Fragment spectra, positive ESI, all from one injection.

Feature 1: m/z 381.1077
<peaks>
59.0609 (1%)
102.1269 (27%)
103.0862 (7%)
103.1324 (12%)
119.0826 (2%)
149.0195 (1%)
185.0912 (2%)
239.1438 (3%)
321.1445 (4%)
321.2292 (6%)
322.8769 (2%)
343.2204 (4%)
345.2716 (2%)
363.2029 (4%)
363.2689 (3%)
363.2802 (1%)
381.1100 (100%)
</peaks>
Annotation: Small ions: 103.0862 C4H11N2O+, 102.1269 C6H16N+. Formula: undetermined. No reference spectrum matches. Observed at 1.0 min.

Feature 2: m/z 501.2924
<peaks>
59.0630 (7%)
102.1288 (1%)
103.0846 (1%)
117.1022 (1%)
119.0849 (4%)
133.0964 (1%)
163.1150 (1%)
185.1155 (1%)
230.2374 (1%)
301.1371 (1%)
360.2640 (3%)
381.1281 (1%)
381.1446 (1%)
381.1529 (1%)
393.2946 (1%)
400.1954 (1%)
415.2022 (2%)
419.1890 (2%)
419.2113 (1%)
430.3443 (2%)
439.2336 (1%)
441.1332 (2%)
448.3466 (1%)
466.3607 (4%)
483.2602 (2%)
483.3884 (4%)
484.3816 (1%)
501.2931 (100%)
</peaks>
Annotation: Small ions: 133.0964 C5H13N2O2+, 119.0849 C9H11+, 117.1022 C5H13N2O+, 102.1288 C6H16N+. Formula: undetermined. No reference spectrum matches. Observed at 1.0 min.

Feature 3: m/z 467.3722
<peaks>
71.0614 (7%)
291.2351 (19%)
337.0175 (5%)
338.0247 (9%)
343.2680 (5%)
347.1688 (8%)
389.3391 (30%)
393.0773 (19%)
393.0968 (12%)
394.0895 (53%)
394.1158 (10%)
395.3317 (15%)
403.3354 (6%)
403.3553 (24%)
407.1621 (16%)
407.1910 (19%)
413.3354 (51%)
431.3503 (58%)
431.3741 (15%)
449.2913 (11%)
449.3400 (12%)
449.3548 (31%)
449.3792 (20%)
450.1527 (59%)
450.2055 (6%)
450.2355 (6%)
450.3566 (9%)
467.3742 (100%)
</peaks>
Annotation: Neutral losses: 2 H2O to 431.3503, CH2O2 + H2O to 403.3553. Small ions: 71.0614 C3H7N2+. Formula: undetermined. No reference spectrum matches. Observed at 1.0 min.

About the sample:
Sample metadata: method: QTOF positive mode; material: pooled human plasma standard; run type: standard
Study: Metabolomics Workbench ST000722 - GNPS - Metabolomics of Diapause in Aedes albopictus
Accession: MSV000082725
